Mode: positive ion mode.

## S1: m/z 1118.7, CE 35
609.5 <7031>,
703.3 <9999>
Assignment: Ion formula probably C60H96N9O11+. Another ion of the same compound would help confirm this. Confidence 0.76. It comes off at 20.6 min.

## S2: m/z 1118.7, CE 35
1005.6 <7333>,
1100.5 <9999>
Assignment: Ion formula probably C60H96N9O11+. Another ion of the same compound would help confirm this. It comes off at 20.7 min.

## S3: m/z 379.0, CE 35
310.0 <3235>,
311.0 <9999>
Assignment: Likely inorganic or metal-containing ion. A better scan would help confirm this. Confidence 0.78. It comes off at 20.7 min.

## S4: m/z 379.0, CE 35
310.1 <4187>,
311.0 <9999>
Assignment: Likely inorganic or metal-containing ion. A better scan would help confirm this. Confidence 0.78. It comes off at 20.8 min.

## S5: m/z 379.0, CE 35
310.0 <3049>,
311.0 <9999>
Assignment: Likely inorganic or metal-containing ion. A better scan would help confirm this. Confidence 0.78. It comes off at 20.8 min.

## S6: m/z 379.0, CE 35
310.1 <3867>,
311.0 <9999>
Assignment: Likely inorganic or metal-containing ion. A better scan would help confirm this. Confidence 0.78. It comes off at 20.8 min.

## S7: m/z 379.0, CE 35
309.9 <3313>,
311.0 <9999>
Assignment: Likely inorganic or metal-containing ion. A better scan would help confirm this. Confidence 0.78. It comes off at 20.8 min.

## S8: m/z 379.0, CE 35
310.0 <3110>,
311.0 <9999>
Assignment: Likely inorganic or metal-containing ion. A better scan would help confirm this. Confidence 0.78. It comes off at 20.9 min.

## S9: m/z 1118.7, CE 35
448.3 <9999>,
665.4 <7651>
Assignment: Ion formula probably C60H96N9O11+. Another ion of the same compound would help confirm this. Confidence 0.65. It comes off at 20.9 min.

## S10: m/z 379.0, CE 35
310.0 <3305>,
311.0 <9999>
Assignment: Likely inorganic or metal-containing ion. A better scan would help confirm this. Confidence 0.78. It comes off at 20.9 min.

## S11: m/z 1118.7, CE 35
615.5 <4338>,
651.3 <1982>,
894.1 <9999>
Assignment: Ion formula probably C60H96N9O11+. Another ion of the same compound would help confirm this. It comes off at 21.0 min.

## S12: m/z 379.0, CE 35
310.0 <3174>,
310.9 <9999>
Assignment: Likely inorganic or metal-containing ion. A better scan would help confirm this. Confidence 0.78. It comes off at 21.0 min.

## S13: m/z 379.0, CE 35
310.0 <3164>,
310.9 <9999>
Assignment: Likely inorganic or metal-containing ion. A better scan would help confirm this. Confidence 0.78. It comes off at 21.0 min.

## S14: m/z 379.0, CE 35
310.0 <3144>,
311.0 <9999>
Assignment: Likely inorganic or metal-containing ion. A better scan would help confirm this. Confidence 0.78. It comes off at 21.0 min.

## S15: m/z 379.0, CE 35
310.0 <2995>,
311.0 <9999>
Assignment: Likely inorganic or metal-containing ion. A better scan would help confirm this. Confidence 0.78. It comes off at 21.1 min.

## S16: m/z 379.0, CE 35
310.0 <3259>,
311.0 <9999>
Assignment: Likely inorganic or metal-containing ion. A better scan would help confirm this. Confidence 0.78. It comes off at 21.1 min.

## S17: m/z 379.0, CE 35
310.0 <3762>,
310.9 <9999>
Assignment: Likely inorganic or metal-containing ion. A better scan would help confirm this. Confidence 0.78. It comes off at 21.1 min.

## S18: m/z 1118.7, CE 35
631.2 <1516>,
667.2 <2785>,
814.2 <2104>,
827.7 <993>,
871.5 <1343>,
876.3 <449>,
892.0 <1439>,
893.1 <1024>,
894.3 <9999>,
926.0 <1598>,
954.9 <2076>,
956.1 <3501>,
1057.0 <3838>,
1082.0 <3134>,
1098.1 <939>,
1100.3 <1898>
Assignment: Ion formula probably C60H96N9O11+. Another ion of the same compound would help confirm this. It comes off at 21.1 min.

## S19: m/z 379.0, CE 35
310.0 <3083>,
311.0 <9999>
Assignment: Likely inorganic or metal-containing ion. A better scan would help confirm this. Confidence 0.78. It comes off at 21.2 min.

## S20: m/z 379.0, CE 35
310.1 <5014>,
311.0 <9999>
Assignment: Likely inorganic or metal-containing ion. A better scan would help confirm this. Confidence 0.78. It comes off at 21.2 min.

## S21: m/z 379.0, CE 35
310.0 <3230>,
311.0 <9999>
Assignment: Likely inorganic or metal-containing ion. A better scan would help confirm this. Confidence 0.78. It comes off at 21.2 min.

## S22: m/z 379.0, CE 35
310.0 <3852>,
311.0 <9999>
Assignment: Likely inorganic or metal-containing ion. A better scan would help confirm this. Confidence 0.78. It comes off at 21.3 min.

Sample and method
Source given for the study: Brassica oleracea var. capitata
Mass spectrometer: LTQ-FT (Thermo Fisher Scientific)
Sample: cultivar: Teruyoshi; organism: Brassica oleracea var. capitata; tissue: leaf
Study: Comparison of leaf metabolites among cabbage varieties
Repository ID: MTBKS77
